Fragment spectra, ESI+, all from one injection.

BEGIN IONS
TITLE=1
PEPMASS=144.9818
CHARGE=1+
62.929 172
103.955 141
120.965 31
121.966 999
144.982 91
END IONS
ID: Likely inorganic or metal-containing ion. Estimated probability 0.80. Retention 13.9 min.

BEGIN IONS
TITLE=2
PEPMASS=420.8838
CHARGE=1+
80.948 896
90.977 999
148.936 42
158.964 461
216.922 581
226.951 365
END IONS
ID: Likely inorganic or metal-containing ion. Estimated probability 0.80. Retention 13.8 min.

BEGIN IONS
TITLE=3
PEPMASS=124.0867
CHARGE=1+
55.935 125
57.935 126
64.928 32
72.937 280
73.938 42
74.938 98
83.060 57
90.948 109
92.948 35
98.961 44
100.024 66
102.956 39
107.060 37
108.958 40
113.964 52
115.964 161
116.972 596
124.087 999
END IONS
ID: Composition C6H10N3+; not identified further. Some main peaks are unassigned, so the spectrum may be mixed. Retention 14.0 min.

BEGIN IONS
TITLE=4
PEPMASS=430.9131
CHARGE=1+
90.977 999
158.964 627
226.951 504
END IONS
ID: Probably not a sample metabolite as such: salt cluster ion, C6H6O12Na7+. Estimated probability 0.84. Retention 13.8 min.

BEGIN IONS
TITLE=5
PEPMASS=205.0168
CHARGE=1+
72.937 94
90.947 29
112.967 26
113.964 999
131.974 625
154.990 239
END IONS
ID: Likely inorganic or metal-containing ion. Estimated probability 0.80. Retention 13.9 min.

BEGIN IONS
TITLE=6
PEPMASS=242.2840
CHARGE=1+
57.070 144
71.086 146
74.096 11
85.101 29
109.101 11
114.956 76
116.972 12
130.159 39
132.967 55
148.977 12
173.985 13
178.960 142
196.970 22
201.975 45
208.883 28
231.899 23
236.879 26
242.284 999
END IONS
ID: Composition C16H36N+; not identified further. Retention 13.9 min.

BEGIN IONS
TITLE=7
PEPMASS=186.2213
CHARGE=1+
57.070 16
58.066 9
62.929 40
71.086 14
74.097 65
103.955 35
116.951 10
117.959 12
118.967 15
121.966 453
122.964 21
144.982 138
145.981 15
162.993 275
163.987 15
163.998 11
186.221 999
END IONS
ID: Best ion formula, uncertain: C12H28N+. Retention 13.9 min.

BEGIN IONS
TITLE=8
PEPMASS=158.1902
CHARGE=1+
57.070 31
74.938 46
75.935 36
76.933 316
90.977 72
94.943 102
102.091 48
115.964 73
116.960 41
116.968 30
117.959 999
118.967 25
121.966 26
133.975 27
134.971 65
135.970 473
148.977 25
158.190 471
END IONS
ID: Best ion formula, uncertain: C10H24N+. Some main peaks are unassigned, so the spectrum may be mixed. Retention 13.9 min.

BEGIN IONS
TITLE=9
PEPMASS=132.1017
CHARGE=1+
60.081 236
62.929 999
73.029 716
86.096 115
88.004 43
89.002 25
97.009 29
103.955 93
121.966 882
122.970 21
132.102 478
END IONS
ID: Likely formula C6H14NO2 ([M]+, ion C6H14NO2+). Some main peaks are unassigned, so the spectrum may be mixed. Retention 13.8 min.

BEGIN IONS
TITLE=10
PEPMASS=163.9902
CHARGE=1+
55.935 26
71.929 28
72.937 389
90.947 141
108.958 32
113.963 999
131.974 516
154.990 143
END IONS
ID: Likely inorganic or metal-containing ion. Estimated probability 0.80. Retention 13.9 min.

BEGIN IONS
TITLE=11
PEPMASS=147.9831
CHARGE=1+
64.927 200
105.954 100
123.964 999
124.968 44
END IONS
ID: Likely inorganic or metal-containing ion. Estimated probability 0.80. Retention 13.9 min.

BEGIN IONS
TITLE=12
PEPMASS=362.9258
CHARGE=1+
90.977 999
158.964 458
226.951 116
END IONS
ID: Probably not a sample metabolite as such: salt cluster ion, C5H5O10Na6+. Estimated probability 0.94. Retention 13.8 min.

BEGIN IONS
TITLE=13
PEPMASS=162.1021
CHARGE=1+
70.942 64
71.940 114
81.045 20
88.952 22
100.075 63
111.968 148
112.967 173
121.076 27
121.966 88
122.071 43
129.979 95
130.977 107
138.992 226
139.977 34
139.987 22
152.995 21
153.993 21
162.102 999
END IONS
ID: Best ion formula, uncertain: C9H12N3+. This spectrum alone may not be enough to confirm it. Retention 13.9 min.

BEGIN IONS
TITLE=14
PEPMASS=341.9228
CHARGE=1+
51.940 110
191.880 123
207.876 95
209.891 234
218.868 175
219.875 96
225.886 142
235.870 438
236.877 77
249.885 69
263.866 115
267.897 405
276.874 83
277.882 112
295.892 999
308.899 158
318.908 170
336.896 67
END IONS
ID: Likely inorganic or metal-containing ion. Estimated probability 0.80. Retention 13.9 min.

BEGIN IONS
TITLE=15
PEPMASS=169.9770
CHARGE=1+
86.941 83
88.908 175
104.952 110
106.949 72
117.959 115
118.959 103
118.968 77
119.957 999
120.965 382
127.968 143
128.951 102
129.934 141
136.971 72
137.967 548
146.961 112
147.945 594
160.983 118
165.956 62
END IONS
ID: Likely inorganic or metal-containing ion. Estimated probability 0.80. Retention 14.0 min.

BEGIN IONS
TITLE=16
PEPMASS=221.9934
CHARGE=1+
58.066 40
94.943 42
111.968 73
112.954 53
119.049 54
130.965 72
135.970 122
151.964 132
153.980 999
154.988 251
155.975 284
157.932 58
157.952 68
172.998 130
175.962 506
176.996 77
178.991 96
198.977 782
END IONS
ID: Likely inorganic or metal-containing ion. Estimated probability 0.65. Retention 13.9 min.

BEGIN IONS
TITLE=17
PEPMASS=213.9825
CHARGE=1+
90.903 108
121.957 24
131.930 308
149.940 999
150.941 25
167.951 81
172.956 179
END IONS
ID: Likely inorganic or metal-containing ion. Estimated probability 0.80. Retention 14.0 min.

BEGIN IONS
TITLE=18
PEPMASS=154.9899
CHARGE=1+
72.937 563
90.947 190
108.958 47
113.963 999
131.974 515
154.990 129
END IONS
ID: Likely inorganic or metal-containing ion. Estimated probability 0.80. Retention 13.9 min.

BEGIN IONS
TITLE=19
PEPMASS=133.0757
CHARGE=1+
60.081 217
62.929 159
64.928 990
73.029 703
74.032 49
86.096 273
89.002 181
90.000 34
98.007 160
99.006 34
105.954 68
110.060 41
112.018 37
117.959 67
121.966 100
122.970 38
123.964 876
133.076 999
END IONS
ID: Low-mass fragments fit 60.081 C3H10N+. Retention 13.9 min.

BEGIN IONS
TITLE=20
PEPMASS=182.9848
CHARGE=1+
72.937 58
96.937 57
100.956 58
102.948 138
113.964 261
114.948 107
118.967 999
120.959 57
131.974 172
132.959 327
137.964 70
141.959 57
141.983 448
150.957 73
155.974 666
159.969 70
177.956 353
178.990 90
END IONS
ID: Likely inorganic or metal-containing ion. Estimated probability 0.80. Retention 13.9 min.

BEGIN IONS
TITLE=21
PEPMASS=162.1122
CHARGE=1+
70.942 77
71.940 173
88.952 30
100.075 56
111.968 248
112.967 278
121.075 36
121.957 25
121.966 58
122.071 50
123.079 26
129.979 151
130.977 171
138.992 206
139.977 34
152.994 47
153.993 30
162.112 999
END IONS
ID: Best ion formula, uncertain: C7H16NO3+. Retention 13.9 min.

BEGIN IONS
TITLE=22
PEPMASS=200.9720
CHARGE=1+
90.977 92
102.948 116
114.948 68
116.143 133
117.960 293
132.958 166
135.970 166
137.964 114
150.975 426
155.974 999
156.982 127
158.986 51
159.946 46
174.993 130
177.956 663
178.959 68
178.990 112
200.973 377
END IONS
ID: Likely inorganic or metal-containing ion. Estimated probability 0.80. Retention 13.9 min.

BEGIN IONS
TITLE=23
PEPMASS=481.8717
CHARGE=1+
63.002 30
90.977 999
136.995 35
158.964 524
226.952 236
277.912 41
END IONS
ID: Likely inorganic or metal-containing ion. Estimated probability 0.80. Retention 13.8 min.

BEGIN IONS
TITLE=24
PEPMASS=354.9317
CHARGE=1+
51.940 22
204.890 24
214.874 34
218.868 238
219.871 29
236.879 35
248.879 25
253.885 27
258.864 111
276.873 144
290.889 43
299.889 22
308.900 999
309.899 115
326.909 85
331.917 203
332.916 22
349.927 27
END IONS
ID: Likely inorganic or metal-containing ion. Estimated probability 0.80. Retention 13.9 min.

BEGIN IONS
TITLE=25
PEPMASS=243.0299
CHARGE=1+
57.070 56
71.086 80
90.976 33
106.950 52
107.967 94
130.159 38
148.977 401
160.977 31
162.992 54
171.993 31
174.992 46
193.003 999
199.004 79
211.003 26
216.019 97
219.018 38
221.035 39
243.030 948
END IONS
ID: Likely metal adduct ion. Estimated probability 0.58. Retention 13.8 min.

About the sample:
Mass spectrometer: Q Exactive
Study design: Plasma and cerebrospinal fluid from people with HIV-associated neurocognitive disorder were analysed on a Q Exactive with three different LC columns (C8, C18, polar C18). The design is a column comparison test rather than a biological comparison.
Run type: blank
Method: positive mode, C18 column, Q Exactive
Data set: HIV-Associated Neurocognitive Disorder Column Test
